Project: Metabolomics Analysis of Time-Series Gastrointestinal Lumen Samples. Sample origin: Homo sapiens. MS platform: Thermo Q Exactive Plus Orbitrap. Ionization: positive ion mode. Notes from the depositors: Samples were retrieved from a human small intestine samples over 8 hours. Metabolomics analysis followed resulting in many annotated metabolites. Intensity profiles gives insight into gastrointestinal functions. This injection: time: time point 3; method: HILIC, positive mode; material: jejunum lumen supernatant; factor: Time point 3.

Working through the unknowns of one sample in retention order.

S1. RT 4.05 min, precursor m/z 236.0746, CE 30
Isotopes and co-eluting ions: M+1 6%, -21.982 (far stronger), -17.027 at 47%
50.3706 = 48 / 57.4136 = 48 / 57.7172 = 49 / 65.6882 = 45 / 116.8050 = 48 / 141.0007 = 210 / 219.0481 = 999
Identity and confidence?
[M+NH4]+ of C12H10O2S: Diphenylsulfone, O=S(=O)(c1ccccc1)c1ccccc1. Class: Benzene and substituted derivatives.
Annotated peaks: 219.0481 C12H11O2S+ (NH3 lost) | 141.0007 C6H5O2S+ from *S(=O)(=O)c1ccccc1
Chance of each structure for C12H10O2S [M+NH4]+: Diphenylsulfone, O=S(=O)(c1ccccc1)c1ccccc1 95% | none of these 5%

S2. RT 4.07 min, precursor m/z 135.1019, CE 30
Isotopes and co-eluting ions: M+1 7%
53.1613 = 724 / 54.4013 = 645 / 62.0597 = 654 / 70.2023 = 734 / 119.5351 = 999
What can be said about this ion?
Ion formula probably C6H15O3+. This scan alone may not settle the call. Much of the strong signal is not assigned to this ion.

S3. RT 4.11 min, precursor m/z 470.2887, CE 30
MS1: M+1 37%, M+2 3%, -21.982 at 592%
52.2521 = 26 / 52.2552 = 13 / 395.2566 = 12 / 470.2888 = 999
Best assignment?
Composition C26H41NNaO5+; not identified further. This scan alone may not settle the call.

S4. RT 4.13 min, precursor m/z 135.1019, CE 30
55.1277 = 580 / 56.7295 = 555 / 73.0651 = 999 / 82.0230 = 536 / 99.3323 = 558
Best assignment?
Composition C6H15O3+; not identified further. This scan alone may not settle the call. Much of the strong signal is not assigned to this ion.

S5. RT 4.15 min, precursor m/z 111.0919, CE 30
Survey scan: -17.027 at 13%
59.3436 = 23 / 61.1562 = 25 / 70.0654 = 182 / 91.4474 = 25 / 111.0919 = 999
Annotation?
Composition C6H11N2+; not identified further. This scan alone may not settle the call.
Annotated peaks: 111.0919 C6H11N2+ precursor | 70.0654 C4H8N+ (C2H3N lost)

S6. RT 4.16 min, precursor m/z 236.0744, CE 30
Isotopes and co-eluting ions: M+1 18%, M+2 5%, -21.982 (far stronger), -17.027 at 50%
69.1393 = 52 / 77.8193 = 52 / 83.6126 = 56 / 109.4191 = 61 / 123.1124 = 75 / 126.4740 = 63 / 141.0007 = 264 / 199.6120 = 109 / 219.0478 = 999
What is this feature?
Composition C12H14NO2S+; not identified further.
Annotated peaks: 219.0478 C12H11O2S+ (NH3 lost) | 141.0007 C6H5O2S+ (C6H9N lost)

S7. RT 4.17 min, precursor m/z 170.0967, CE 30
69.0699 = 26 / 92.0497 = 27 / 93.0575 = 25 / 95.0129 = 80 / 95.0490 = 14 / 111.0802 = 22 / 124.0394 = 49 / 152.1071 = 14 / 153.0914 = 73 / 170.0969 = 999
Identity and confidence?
Composition C12H12N+; not identified further. This scan alone may not settle the call.

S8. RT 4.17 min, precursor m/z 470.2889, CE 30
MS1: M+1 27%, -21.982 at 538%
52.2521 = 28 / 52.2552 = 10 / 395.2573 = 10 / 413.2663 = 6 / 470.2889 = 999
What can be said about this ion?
Likely formula C26H41NO5 ([M+Na]+, ion C26H41NNaO5+).

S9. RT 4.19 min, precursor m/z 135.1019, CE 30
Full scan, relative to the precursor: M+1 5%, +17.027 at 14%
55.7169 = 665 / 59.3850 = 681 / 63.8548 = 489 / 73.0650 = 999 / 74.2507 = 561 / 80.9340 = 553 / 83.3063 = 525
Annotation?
Composition C6H15O3+; not identified further. This scan alone may not settle the call. Much of the strong signal is not assigned to this ion.

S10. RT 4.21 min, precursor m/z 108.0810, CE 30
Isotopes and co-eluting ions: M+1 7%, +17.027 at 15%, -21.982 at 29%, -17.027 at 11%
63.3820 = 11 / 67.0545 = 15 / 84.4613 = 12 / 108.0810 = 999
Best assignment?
Composition C7H10N+; not identified further. This scan alone may not settle the call.

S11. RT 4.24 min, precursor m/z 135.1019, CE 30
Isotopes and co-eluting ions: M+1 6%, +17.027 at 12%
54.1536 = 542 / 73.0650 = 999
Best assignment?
Composition C6H15O3+; not identified further. This scan alone may not settle the call.
Annotated peaks: 73.0650 C4H9O+ (C2H6O2 lost)
Chance of each structure for C6H14O3 [M+H]+: 2-(2-Ethoxyethoxy)ethanol, CCOCCOCCO 29% | 1-methoxy-2-(methoxymethoxy)propane, COCOC(C)COC 3% | none of these 68%

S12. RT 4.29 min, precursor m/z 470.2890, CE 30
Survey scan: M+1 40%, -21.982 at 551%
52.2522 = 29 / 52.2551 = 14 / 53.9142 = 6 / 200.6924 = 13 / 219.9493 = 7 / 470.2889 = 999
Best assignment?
Ion formula probably C26H41NNaO5+. This scan alone may not settle the call.

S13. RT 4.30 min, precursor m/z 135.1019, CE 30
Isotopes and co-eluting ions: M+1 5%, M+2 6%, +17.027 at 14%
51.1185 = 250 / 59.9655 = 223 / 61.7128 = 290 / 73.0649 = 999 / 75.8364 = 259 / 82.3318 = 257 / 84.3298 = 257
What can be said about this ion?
Composition C6H15O3+; not identified further. This scan alone may not settle the call. Much of the strong signal is not assigned to this ion.

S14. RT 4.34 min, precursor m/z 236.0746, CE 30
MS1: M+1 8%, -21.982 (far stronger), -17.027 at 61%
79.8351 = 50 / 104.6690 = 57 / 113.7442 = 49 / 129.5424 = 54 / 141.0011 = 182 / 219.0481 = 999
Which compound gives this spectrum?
[M+NH4]+ of C12H10O2S: Diphenylsulfone, O=S(=O)(c1ccccc1)c1ccccc1.
Annotated peaks: 219.0481 C12H11O2S+ (NH3 lost) | 141.0011 C6H5O2S+ from *S(=O)(=O)c1ccccc1
Chance of each structure for C12H10O2S [M+NH4]+: Diphenylsulfone, O=S(=O)(c1ccccc1)c1ccccc1 95% | none of these 5%

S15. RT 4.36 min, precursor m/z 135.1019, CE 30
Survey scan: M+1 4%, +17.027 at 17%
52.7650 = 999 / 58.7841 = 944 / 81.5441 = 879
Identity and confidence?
Composition C6H15O3+; not identified further. This scan alone may not settle the call. Much of the strong signal is not assigned to this ion.

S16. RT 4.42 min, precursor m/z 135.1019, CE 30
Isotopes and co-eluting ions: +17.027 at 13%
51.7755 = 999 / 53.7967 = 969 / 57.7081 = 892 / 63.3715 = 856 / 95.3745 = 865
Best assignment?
Ion formula probably C6H15O3+. This scan alone may not settle the call. Much of the strong signal is not assigned to this ion.

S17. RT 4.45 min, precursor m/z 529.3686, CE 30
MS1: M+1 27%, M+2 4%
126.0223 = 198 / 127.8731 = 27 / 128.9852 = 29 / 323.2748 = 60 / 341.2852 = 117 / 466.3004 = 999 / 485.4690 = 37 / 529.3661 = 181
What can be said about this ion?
Likely formula C28H49NO5S ([M+NH4]+, ion C28H53N2O5S+).
Annotated peaks: 529.3661 C28H53N2O5S+ precursor | 466.3004 C26H44NO4S+ (C2H9NO lost) | 126.0223 C2H8NO3S+
Chance of each structure for C28H49NO5S [M+NH4]+: CCOC1CCC2(C)C(CCC3C2CCC2(C)C(C(C)CCC(=O)NCCS(=O)(=O)O)CCC32)C1 (in silico) 22% | none of these 78%

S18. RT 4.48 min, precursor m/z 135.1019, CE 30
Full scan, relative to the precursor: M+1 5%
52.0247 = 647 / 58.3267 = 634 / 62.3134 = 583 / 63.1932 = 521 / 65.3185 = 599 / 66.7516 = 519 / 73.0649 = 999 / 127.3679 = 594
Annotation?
Composition C6H15O3+; not identified further. This scan alone may not settle the call. Much of the strong signal is not assigned to this ion.

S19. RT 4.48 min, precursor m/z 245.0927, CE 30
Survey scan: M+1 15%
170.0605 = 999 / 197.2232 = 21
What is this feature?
Ion formula probably C13H13N2O3+.
Annotated peaks: 170.0605 C11H8NO+ (C2H5NO2 lost)
Chance of each structure for C13H12N2O3 [M+H]+: Indolyl-3-acryloylglycine, O=C(O)CNC(=O)C=Cc1c[nH]c2ccccc12 35% | none of these 65%

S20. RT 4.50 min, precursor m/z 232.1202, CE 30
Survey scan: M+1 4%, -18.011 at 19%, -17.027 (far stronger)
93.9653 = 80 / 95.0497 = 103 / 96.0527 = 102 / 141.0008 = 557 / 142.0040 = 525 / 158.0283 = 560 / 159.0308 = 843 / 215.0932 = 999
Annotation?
Precursor loses NH3 to 215.0932. Low-mass fragments fit 95.0497 C6H7O+.

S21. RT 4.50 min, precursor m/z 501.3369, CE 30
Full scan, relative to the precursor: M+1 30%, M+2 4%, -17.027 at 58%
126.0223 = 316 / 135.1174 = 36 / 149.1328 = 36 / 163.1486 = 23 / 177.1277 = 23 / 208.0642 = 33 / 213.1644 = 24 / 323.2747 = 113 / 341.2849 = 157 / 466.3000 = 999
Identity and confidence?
[M+NH4]+ of C26H45NO5S; best candidate, uncertain: Taurolithocholic acid, CC(CCC(=O)NCCS(=O)(=O)O)C1CCC2C3CCC4CC(O)CCC4(C)C3CCC12C. Class: Steroids and steroid derivatives.
Annotated peaks: 466.3000 C26H44NO4S+ (H2O + NH3 lost) | 341.2849 C24H37O+ | 323.2747 C24H35+ | 126.0223 C2H8NO3S+
Chance of each structure for C26H45NO5S [M+NH4]+: Taurolithocholic acid, CC(CCC(=O)NCCS(=O)(=O)O)C1CCC2C3CCC4CC(O)CCC4(C)C3CCC12C 59% | none of these 41%

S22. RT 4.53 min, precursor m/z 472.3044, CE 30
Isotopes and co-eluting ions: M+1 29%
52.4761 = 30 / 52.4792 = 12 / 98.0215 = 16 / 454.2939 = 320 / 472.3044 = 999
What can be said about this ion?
[M+Na]+ of C26H43NO5; probably Glycoursodeoxycholic acid, CC(CCC(=O)NCC(=O)O)C1CCC2C3C(O)CC4CC(O)CCC4(C)C3CCC12C or a near isomer.
Annotated peaks: 472.3044 C26H43NNaO5+ precursor | 454.2939 C26H41NNaO4+ (H2O lost) | 98.0215 C2H5NNaO2+
Chance of each structure for C26H43NO5 [M+Na]+: Glycoursodeoxycholic acid, CC(CCC(=O)NCC(=O)O)C1CCC2C3C(O)CC4CC(O)CCC4(C)C3CCC12C 28% | glycodeoxycholic acid, CC(CCC(=O)NCC(=O)O)C1CCC2C3CCC4CC(O)CCC4(C)C3CC(O)C12C 11% | Glycohyodeoxycholic acid, CC(CCC(=O)NCC(=O)O)C1CCC2C3CC(O)C4CC(O)CCC4(C)C3CCC12C 5% | none of these 56%

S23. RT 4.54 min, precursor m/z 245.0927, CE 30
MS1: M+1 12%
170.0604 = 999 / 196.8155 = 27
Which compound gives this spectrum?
Ion formula probably C13H13N2O3+.
Annotated peaks: 170.0604 C11H8NO+ (C2H5NO2 lost)
Chance of each structure for C13H12N2O3 [M+H]+: Indolyl-3-acryloylglycine, O=C(O)CNC(=O)C=Cc1c[nH]c2ccccc12 35% | none of these 65%

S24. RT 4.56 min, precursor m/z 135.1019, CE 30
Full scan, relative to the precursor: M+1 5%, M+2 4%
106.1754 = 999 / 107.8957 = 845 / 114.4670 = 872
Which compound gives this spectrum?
Ion formula probably C6H15O3+. This scan alone may not settle the call. Much of the strong signal is not assigned to this ion.

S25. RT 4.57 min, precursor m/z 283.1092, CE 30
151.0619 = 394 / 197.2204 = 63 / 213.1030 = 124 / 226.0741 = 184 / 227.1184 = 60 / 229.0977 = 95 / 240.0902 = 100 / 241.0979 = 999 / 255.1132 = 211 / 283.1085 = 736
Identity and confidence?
Precursor loses CO to 255.1132, C2H2O to 241.0979. Low-mass fragments fit 151.0619 C6H7N4O+.

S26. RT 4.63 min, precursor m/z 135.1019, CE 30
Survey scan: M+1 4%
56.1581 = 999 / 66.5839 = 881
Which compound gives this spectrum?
Composition C6H15O3+; not identified further. This scan alone may not settle the call. Much of the strong signal is not assigned to this ion.

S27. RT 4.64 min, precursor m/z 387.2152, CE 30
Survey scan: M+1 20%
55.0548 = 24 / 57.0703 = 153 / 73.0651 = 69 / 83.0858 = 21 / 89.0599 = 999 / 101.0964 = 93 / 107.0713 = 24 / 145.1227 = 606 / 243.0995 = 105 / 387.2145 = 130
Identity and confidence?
[M+H]+ of C16H35O8P; best candidate, uncertain: bis[2-(2-butoxyethoxy)ethyl] hydrogen phosphate, CCCCOCCOCCOP(=O)(O)OCCOCCOCCCC. Class: Organic phosphoric acids and derivatives.
Annotated peaks: 387.2145 C16H36O8P+ precursor | 243.0995 C8H20O6P+ | 145.1227 C8H17O2+ | 101.0964 C6H13O+ | 89.0599 C4H9O2+ | 73.0651 C4H9O+ | 57.0703 C4H9+
Chance of each structure for C16H35O8P [M+H]+: bis[2-(2-butoxyethoxy)ethyl] hydrogen phosphate, CCCCOCCOCCOP(=O)(O)OCCOCCOCCCC 67% | none of these 33%

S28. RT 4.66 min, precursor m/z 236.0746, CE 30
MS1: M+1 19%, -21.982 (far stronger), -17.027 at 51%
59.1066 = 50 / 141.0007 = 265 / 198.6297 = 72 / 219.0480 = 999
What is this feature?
[M+NH4]+ of C12H10O2S: Diphenylsulfone, O=S(=O)(c1ccccc1)c1ccccc1.
Annotated peaks: 219.0480 C12H11O2S+ (NH3 lost) | 141.0007 C6H5O2S+ from *S(=O)(=O)c1ccccc1
Chance of each structure for C12H10O2S [M+NH4]+: Diphenylsulfone, O=S(=O)(c1ccccc1)c1ccccc1 95% | none of these 5%

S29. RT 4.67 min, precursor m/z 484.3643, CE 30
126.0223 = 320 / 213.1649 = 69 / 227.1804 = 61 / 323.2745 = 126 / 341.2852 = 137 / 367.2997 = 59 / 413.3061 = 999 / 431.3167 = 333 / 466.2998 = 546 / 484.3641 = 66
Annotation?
Ion formula probably C27H50NO6+. The spectrum may be mixed.
Annotated peaks: 484.3641 C27H50NO6+ precursor | 431.3167 C27H43O4+ (2 H2O + NH3 lost) | 413.3061 C27H41O3+ (H9NO3 lost) | 367.2997 C26H39O+ | 341.2852 C24H37O+ | 323.2745 C24H35+ | 227.1804 C17H23+ | 213.1649 C16H21+
Chance of each structure for C27H46O6 [M+NH4]+: CC(CCC(O)C(C)C(=O)O)C1CCC2C3C(O)CC4CC(O)CCC4(C)C3CC(O)C12C 15% | none of these 85%

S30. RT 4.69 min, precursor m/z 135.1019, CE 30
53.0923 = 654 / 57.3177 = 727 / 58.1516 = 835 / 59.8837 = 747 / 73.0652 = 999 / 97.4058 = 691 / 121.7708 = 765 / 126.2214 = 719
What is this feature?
Composition C6H15O3+; not identified further. This scan alone may not settle the call. Much of the strong signal is not assigned to this ion.
